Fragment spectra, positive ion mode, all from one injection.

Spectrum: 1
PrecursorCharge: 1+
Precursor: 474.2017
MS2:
91.0546;0.20 <C7H7+>
107.0493;0.12 <C7H7O+>
118.0416;0.14 <C8H6O+•>
119.0496;0.24 <C8H7O+>
120.0446;0.19 <C7H6NO+>
134.0603;0.35 <C8H8NO+>
136.0761;0.32 <C8H10NO+>
137.0600;1.00 <C8H9O2+>
147.0443;0.20 <C9H7O2+>
160.0764;0.13 <C10H10NO+>
179.0705;0.76 <C10H11O3+>
252.1018;0.14 <C16H14NO2+>
279.1128;0.14 <C17H15N2O2+>
298.1068;0.12
315.1330;0.17
355.1661;0.15 <C20H23N2O4+>
442.1719;0.10
474.2027;0.78 <precursor>
$$$$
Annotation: Best ion formula, uncertain: C27H28N3O5+. Confidence 0.54. Eluted at 2.5 min.

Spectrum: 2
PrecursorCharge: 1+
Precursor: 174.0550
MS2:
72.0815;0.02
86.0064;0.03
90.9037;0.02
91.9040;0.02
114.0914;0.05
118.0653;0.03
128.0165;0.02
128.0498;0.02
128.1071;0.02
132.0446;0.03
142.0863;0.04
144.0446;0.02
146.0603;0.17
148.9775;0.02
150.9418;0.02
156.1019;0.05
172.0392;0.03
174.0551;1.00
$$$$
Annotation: Likely formula C10H7NO2 ([M+H]+, ion C10H8NO2+). Eluted at 2.2 min.

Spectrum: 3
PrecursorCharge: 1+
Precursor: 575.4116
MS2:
55.0550;0.04 <C4H7+>
57.0707;0.09 <C4H9+>
67.0549;0.14 <C5H7+>
69.0706;0.04 <C5H9+>
71.0863;0.06 <C5H11+>
79.0549;0.04 <C6H7+>
81.0705;0.14 <C6H9+>
83.0862;0.04 <C6H11+>
85.1017;0.03 <C6H13+>
91.0546;0.03 <C7H7+>
93.0703;0.03 <C7H9+>
95.0860;0.12 <C7H11+>
97.1015;0.02 <C7H13+>
107.0860;0.02 <C8H11+>
109.1015;0.05 <C8H13+>
123.1169;0.02 <C9H15+>
263.2373;0.02 <C18H31O+>
575.4128;1.00 <precursor>
$$$$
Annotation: Best ion formula, uncertain: C29H60NaO9+. Another ion of the same compound would help confirm this. Confidence 0.69. Eluted at 3.2 min.

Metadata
Organism or sample type: Mus musculus
Acquired on: Q Exactive Plus
Run details: treatment: uninfected control; latitude and longitude as deposited: 35.19 N, 97.44 W; extract: methanol-water then dichloromethane-methanol; method: C8 reverse phase, positive polarity, ddMS2, Q Exactive Plus; material: plasma; health: healthy
Project: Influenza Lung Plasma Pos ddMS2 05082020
